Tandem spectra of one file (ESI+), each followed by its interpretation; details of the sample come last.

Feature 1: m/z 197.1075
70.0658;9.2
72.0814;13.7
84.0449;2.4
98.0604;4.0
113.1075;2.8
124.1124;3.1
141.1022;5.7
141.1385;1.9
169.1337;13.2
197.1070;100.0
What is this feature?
Ion formula probably C13H13N2+. Another ion of the same compound would help confirm this. tR 168 s.

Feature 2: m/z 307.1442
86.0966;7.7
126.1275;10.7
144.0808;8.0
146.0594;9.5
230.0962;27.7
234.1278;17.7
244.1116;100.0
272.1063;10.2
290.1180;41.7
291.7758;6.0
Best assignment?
Tentatively O=C(O)C1Cc2c([nH]c3ccccc23)C(Cc2ccccc2)N1 (C19H18N2O2, [M+H]+). tR 186 s.
Annotated peaks: 290.1180: C19H16NO2+ (NH3 lost) | 244.1116: C18H14N+ (CH5NO2 lost) | 234.1278: C17H16N+ (C2H3NO2 lost) | 230.0962: C17H12N+ (C2H7NO2 lost) | 146.0594: C9H8NO+ | 144.0808: C10H10N+ | 86.0966: C5H12N+
Possible structures for C19H18N2O2 [M+H]+ (probability): O=C(O)C1Cc2c([nH]c3ccccc23)C(Cc2ccccc2)N1, p=68% | something else, p=32%

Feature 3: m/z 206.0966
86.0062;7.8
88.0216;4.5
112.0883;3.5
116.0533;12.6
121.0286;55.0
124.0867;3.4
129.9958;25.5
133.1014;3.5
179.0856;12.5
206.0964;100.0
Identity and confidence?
Losses from the precursor: HCN to 179.0856. tR 219 s.

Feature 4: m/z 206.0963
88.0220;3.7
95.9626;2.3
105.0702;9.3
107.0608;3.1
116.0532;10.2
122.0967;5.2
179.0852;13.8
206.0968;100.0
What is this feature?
The ion is C15H12N+. tR 251 s.

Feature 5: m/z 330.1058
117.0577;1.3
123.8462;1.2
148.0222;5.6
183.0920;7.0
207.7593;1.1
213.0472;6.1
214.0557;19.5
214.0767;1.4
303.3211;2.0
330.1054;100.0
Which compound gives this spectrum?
Ion formula probably C20H16N3S+. tR 264 s.
Annotated peaks: 330.1054: C20H16N3S+ precursor | 214.0557: C12H10N2S+• | 183.0920: C12H11N2+ | 148.0222: C8H6NS+

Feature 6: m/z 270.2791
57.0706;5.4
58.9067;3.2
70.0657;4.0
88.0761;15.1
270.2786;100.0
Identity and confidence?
[M+H]+ of C17H35NO; a weak lead is 4-tridecylmorpholine, CCCCCCCCCCCCCN1CCOCC1 or something close to it. Likely class: Organonitrogen compounds. tR 319 s.
Annotated peaks: 270.2786: C17H36NO+ precursor | 88.0761: C4H10NO+ | 70.0657: C4H8N+ | 57.0706: C4H9+
Possible structures for C17H35NO [M+H]+ (probability): 4-tridecylmorpholine, CCCCCCCCCCCCCN1CCOCC1, p=56% | 4-(11-methyldodecyl)morpholine, CC(C)CCCCCCCCCCN1CCOCC1, p=10% | something else, p=34%

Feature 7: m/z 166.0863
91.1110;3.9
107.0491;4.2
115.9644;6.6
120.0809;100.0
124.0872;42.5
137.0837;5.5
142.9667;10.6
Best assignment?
[M+H]+ of C9H11NO2, probably Phenylalanine, NC(Cc1ccccc1)C(=O)O. tR 335 s.
Annotated peaks: 120.0809: C8H10N+ phenylalanine immonium | 107.0491: C7H7O+ (C2H5NO lost)
Possible structures for C9H11NO2 [M+H]+ (probability): Phenylalanine, NC(Cc1ccccc1)C(=O)O, p=88% | something else, p=12%

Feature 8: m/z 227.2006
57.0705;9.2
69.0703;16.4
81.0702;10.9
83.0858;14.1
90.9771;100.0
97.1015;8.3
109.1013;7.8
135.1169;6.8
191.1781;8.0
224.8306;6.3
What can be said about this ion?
Likely formula C14H26O2 ([M+H]+, ion C14H27O2+). Some main peaks are unassigned, so the spectrum may be mixed. tR 341 s.

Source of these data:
Organism: Escherichia coli
Instrument: Q Exactive HF
Preparation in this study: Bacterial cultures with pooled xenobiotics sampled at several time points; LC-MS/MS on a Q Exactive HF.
Sample: time: time point 6; method: Q Exactive HF
Dataset: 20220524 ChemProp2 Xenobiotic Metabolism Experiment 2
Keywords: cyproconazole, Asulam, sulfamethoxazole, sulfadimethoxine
